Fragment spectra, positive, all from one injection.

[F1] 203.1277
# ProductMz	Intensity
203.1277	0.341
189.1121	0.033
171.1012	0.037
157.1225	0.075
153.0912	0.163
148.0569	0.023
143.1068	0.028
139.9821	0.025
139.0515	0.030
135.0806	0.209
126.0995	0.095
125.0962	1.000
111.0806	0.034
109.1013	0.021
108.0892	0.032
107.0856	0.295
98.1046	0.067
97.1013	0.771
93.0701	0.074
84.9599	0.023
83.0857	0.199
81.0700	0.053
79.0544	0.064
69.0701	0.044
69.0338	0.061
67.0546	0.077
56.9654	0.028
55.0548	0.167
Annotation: [M+H]+ of C10H18O4; best candidate, uncertain: COC(=O)CCCCCCCC(=O)O. It comes off at 214 s.
Peak formulas, by exact mass: 203.1277 = C10H19O4+ (precursor) | 157.1225 = C9H17O2+ | 153.0912 = C9H13O2+ | 135.0806 = C9H11O+ | 125.0962 = C8H13O+ | 107.0856 = C8H11+ | 97.1013 = C7H13+ | 93.0701 = C7H9+ | 83.0857 = C6H11+ | 81.0700 = C6H9+ | 79.0544 = C6H7+ | 69.0701 = C5H9+ | 69.0338 = C4H5O+ | 67.0546 = C5H7+ | 55.0548 = C4H7+
Structure candidates for C10H18O4 [M+H]+, most likely first: COC(=O)CCCCCCCC(=O)O 0.66 | Sebacic acid, O=C(O)CCCCCCCCC(=O)O 0.09 | none of these 0.25

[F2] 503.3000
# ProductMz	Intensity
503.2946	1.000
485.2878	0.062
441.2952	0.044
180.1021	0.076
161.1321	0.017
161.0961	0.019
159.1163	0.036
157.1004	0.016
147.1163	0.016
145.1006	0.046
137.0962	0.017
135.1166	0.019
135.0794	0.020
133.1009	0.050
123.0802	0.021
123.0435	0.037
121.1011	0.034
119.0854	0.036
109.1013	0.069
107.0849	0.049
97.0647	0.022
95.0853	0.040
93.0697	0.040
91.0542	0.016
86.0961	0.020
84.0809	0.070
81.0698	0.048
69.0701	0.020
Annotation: Precursor loses H2O to 485.2878. Fragments with one fitting formula: 161.1321 C12H17+, 159.1163 C12H15+, 147.1163 C11H15+, 135.1166 C10H15+, 133.1009 C10H13+, 121.1011 C9H13+, 119.0854 C9H11+, 109.1013 C8H13+, 107.0849 C8H11+, 95.0853 C7H11+, 93.0697 C7H9+, 91.0542 C7H7+, 86.0961 C5H12N+, 84.0809 C5H10N+, 81.0698 C6H9+, 69.0701 C5H9+. It comes off at 212 s.

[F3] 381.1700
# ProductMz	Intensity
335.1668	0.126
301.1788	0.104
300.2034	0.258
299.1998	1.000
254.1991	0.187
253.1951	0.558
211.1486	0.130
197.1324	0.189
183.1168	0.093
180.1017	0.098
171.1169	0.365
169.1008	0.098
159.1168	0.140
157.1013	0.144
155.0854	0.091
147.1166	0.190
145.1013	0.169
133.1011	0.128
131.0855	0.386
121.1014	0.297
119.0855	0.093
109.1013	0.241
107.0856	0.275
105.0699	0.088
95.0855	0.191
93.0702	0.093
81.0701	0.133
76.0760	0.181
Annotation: Fragments with one fitting formula: 171.1169 C13H15+, 169.1008 C13H13+, 159.1168 C12H15+, 157.1013 C12H13+, 155.0854 C12H11+, 147.1166 C11H15+, 145.1013 C11H13+, 133.1011 C10H13+, 131.0855 C10H11+, 121.1014 C9H13+, 119.0855 C9H11+, 109.1013 C8H13+, 107.0856 C8H11+, 105.0699 C8H9+, 95.0855 C7H11+, 93.0702 C7H9+, 81.0701 C6H9+, 76.0760 C3H10NO+. It comes off at 211 s.

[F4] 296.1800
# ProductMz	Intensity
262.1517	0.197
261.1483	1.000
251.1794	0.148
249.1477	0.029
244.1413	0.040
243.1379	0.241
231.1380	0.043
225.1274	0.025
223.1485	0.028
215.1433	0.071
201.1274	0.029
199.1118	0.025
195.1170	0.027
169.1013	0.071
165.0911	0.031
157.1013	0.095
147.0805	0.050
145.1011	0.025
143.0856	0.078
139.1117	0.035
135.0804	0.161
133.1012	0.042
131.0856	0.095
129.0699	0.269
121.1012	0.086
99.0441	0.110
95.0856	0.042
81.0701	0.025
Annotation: Fragments with one fitting formula: 131.0856 C10H11+, 121.1012 C9H13+. It comes off at 221 s.

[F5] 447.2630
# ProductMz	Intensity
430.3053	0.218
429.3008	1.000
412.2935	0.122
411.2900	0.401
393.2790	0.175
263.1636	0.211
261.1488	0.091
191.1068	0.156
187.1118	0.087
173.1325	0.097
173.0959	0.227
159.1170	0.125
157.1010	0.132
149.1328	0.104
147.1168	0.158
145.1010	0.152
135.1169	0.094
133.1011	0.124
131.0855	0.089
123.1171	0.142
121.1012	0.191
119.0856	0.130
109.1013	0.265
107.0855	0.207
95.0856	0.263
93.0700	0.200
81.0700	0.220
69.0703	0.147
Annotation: Fragments with one fitting formula: 173.1325 C13H17+, 159.1170 C12H15+, 157.1010 C12H13+, 149.1328 C11H17+, 147.1168 C11H15+, 145.1010 C11H13+, 135.1169 C10H15+, 133.1011 C10H13+, 131.0855 C10H11+, 123.1171 C9H15+, 121.1012 C9H13+, 119.0856 C9H11+, 109.1013 C8H13+, 107.0855 C8H11+, 95.0856 C7H11+, 93.0700 C7H9+, 81.0700 C6H9+, 69.0703 C5H9+. It comes off at 221 s.

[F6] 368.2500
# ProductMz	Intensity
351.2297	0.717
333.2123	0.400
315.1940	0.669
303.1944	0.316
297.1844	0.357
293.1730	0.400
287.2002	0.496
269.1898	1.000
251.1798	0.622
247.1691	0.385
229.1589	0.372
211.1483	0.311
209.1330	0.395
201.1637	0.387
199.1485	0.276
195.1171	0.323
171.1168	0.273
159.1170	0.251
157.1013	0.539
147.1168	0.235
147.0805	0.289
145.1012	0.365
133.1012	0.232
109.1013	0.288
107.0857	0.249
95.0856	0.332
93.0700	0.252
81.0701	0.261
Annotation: Precursor loses H2O + NH3 to 333.2123. Fragments with one fitting formula: 159.1170 C12H15+, 157.1013 C12H13+, 147.1168 C11H15+, 145.1012 C11H13+, 133.1012 C10H13+, 109.1013 C8H13+, 107.0857 C8H11+, 95.0856 C7H11+, 93.0700 C7H9+, 81.0701 C6H9+. It comes off at 205 s.

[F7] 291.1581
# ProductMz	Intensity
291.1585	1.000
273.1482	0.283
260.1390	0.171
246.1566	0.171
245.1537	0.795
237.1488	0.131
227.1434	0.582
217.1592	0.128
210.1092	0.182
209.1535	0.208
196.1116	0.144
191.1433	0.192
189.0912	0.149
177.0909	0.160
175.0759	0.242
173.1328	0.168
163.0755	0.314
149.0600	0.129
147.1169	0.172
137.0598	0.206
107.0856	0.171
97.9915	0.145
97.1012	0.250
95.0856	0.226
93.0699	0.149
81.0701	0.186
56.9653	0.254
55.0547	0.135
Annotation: Best ion formula, uncertain: C17H23O4+. It comes off at 201 s.
Peak formulas, by exact mass: 291.1585 = C17H23O4+ (precursor) | 273.1482 = C17H21O3+ | 245.1537 = C16H21O2+ | 237.1488 = C14H21O3+ | 227.1434 = C16H19O+ | 217.1592 = C15H21O+ | 209.1535 = C13H21O2+ | 191.1433 = C13H19O+ | 189.0912 = C12H13O2+ | 177.0909 = C11H13O2+ | 175.0759 = C11H11O2+ | 173.1328 = C13H17+ | 163.0755 = C10H11O2+ | 149.0600 = C9H9O2+ | 147.1169 = C11H15+ | 137.0598 = C8H9O2+ | 107.0856 = C8H11+ | 97.1012 = C7H13+ | 95.0856 = C7H11+ | 93.0699 = C7H9+ | 81.0701 = C6H9+ | 55.0547 = C4H7+

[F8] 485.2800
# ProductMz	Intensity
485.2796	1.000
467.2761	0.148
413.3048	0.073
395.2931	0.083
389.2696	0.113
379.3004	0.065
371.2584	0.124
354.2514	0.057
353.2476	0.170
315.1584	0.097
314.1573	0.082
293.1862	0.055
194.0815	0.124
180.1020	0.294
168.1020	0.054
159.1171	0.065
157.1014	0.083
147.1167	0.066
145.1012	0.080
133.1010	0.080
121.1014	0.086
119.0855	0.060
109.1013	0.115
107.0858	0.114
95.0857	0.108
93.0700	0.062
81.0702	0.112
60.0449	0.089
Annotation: Fragments with one fitting formula: 159.1171 C12H15+, 157.1014 C12H13+, 147.1167 C11H15+, 145.1012 C11H13+, 133.1010 C10H13+, 121.1014 C9H13+, 119.0855 C9H11+, 109.1013 C8H13+, 107.0858 C8H11+, 95.0857 C7H11+, 93.0700 C7H9+, 81.0702 C6H9+, 60.0449 C2H6NO+. It comes off at 219 s.

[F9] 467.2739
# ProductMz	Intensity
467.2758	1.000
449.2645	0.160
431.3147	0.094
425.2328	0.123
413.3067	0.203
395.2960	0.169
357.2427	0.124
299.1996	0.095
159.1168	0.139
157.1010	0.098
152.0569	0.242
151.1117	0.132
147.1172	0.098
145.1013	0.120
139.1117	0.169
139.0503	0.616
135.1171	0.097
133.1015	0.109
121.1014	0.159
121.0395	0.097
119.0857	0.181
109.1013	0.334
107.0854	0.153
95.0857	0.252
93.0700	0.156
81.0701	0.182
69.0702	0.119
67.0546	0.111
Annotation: Best ion formula, uncertain: C27H40NaO5+. This ion alone may not settle the call. It comes off at 215 s.
Peak formulas, by exact mass: 467.2758 = C27H40NaO5+ (precursor) | 449.2645 = C27H38NaO4+ | 425.2328 = C24H34NaO5+ | 159.1168 = C12H15+ | 157.1010 = C12H13+ | 151.1117 = C10H15O+ | 147.1172 = C11H15+ | 145.1013 = C11H13+ | 139.1117 = C9H15O+ | 135.1171 = C10H15+ | 133.1015 = C10H13+ | 121.1014 = C9H13+ | 119.0857 = C9H11+ | 109.1013 = C8H13+ | 107.0854 = C8H11+ | 95.0857 = C7H11+ | 93.0700 = C7H9+ | 81.0701 = C6H9+ | 69.0702 = C5H9+ | 67.0546 = C5H7+

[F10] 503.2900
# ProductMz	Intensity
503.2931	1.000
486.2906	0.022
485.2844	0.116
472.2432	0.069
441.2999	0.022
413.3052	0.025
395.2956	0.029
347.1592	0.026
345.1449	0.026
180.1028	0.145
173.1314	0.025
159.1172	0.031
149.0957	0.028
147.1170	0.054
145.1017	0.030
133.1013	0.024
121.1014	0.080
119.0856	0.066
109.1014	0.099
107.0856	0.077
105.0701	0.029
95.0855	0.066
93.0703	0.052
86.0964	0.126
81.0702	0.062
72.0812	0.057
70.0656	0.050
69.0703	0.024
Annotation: Fragments with one fitting formula: 159.1172 C12H15+, 147.1170 C11H15+, 145.1017 C11H13+, 133.1013 C10H13+, 121.1014 C9H13+, 119.0856 C9H11+, 109.1014 C8H13+, 107.0856 C8H11+, 105.0701 C8H9+, 95.0855 C7H11+, 93.0703 C7H9+, 86.0964 C5H12N+, 81.0702 C6H9+, 72.0812 C4H10N+, 70.0656 C4H8N+, 69.0703 C5H9+. It comes off at 200 s.

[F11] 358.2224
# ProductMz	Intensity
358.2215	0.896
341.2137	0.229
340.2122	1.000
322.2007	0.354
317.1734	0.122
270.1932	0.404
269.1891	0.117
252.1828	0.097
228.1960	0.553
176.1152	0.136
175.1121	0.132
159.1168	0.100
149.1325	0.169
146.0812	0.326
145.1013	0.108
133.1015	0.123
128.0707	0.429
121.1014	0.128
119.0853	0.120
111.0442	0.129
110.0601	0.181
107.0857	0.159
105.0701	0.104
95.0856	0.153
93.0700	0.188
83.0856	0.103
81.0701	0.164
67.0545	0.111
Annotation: Best ion formula, uncertain: C18H32NO6+. A better scan would help confirm this. It comes off at 203 s.
Peak formulas, by exact mass: 358.2215 = C18H32NO6+ (precursor) | 340.2122 = C18H30NO5+ | 322.2007 = C18H28NO4+ | 228.1960 = C13H26NO2+ | 175.1121 = C12H15O+ | 159.1168 = C12H15+ | 149.1325 = C11H17+ | 146.0812 = C6H12NO3+ | 145.1013 = C11H13+ | 133.1015 = C10H13+ | 128.0707 = C6H10NO2+ | 121.1014 = C9H13+ | 119.0853 = C9H11+ | 111.0442 = C6H7O2+ | 110.0601 = C6H8NO+ | 107.0857 = C8H11+ | 105.0701 = C8H9+ | 95.0856 = C7H11+ | 93.0700 = C7H9+ | 83.0856 = C6H11+ | 81.0701 = C6H9+ | 67.0545 = C5H7+

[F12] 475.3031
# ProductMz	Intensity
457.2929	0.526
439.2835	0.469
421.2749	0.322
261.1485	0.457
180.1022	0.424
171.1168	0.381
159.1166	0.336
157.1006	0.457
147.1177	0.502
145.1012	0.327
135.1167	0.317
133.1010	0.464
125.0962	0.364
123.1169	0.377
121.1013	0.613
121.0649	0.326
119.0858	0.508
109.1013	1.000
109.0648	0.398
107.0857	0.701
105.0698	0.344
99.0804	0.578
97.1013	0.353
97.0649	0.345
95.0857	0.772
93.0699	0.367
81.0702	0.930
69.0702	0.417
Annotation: Precursor loses H2O to 457.2929, 2 H2O to 439.2835. Formula candidates: C28H43O6+ 0.64; C26H44NaO6+ 0.11. Under C28H43O6+: fragments: 457.2929 C28H41O5+, 439.2835 C28H39O4+, 421.2749 C28H37O3+, 261.1485 C16H21O3+, 171.1168 C13H15+, 159.1166 C12H15+, 157.1006 C12H13+, 147.1177 C11H15+, 145.1012 C11H13+, 135.1167 C10H15+, 133.1010 C10H13+, 125.0962 C8H13O+, 123.1169 C9H15+, 121.1013 C9H13+, 121.0649 C8H9O+, 119.0858 C9H11+, 109.1013 C8H13+, 109.0648 C7H9O+, 107.0857 C8H11+, 105.0698 C8H9+, 99.0804 C6H11O+, 97.1013 C7H13+, 97.0649 C6H9O+, 95.0857 C7H11+, 93.0699 C7H9+, 81.0702 C6H9+, 69.0702 C5H9+. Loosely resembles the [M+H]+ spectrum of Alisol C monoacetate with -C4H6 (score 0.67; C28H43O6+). It comes off at 206 s.

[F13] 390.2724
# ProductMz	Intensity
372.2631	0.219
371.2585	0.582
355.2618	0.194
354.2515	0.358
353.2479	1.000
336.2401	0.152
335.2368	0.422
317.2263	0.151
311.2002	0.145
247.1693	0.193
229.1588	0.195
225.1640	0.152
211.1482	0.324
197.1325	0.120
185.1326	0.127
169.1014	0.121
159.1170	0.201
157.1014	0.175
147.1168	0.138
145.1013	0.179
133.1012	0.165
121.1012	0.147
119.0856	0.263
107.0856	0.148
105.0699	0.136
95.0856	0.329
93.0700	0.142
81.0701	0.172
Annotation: Likely CC(CCC(=O)O)C1CCC2C3C(O)C(O)C4CC(O)CCC4(C)C3CC(O)C12C or a close isomer (C24H40O6, [M+H-2H2O]+). Class: Steroids and steroid derivatives. The selected precursor is its M+1 isotope peak. It comes off at 219 s.

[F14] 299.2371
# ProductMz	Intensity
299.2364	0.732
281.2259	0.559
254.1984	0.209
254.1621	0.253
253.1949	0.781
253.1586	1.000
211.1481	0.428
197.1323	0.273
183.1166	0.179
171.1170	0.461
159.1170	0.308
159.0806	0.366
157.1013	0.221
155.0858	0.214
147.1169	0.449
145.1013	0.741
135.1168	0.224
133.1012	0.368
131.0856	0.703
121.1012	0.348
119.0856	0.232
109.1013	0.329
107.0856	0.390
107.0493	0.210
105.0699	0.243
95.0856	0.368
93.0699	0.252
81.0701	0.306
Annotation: The ion is C21H31O+. It comes off at 207 s.
Peak formulas, by exact mass: 299.2364 = C21H31O+ (precursor) | 281.2259 = C21H29+ | 253.1949 = C19H25+ | 211.1481 = C16H19+ | 197.1323 = C15H17+ | 183.1166 = C14H15+ | 171.1170 = C13H15+ | 159.1170 = C12H15+ | 159.0806 = C11H11O+ | 157.1013 = C12H13+ | 155.0858 = C12H11+ | 147.1169 = C11H15+ | 145.1013 = C11H13+ | 135.1168 = C10H15+ | 133.1012 = C10H13+ | 131.0856 = C10H11+ | 121.1012 = C9H13+ | 119.0856 = C9H11+ | 109.1013 = C8H13+ | 107.0856 = C8H11+ | 107.0493 = C7H7O+ | 105.0699 = C8H9+ | 95.0856 = C7H11+ | 93.0699 = C7H9+ | 81.0701 = C6H9+

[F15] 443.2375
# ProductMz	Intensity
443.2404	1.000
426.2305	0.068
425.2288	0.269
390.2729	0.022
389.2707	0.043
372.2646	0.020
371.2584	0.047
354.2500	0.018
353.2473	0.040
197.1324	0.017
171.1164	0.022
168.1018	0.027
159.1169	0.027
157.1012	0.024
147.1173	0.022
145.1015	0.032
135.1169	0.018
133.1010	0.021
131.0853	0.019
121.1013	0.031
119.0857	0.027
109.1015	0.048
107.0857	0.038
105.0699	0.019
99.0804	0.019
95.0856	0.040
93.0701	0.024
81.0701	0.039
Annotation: Precursor loses H2O to 425.2288. Fragments with one fitting formula: 171.1164 C13H15+, 159.1169 C12H15+, 157.1012 C12H13+, 147.1173 C11H15+, 145.1015 C11H13+, 135.1169 C10H15+, 133.1010 C10H13+, 131.0853 C10H11+, 121.1013 C9H13+, 119.0857 C9H11+, 109.1015 C8H13+, 107.0857 C8H11+, 105.0699 C8H9+, 95.0856 C7H11+, 93.0701 C7H9+, 81.0701 C6H9+. Formula candidates: C19H40O9P+ 0.50; C25H35N2O3S+ 0.39. It comes off at 203 s.

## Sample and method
Organism or sample type: Rattus norvegicus
Acquired on: Q Exactive
Run details: material: feces
Study: ONR RatStudy
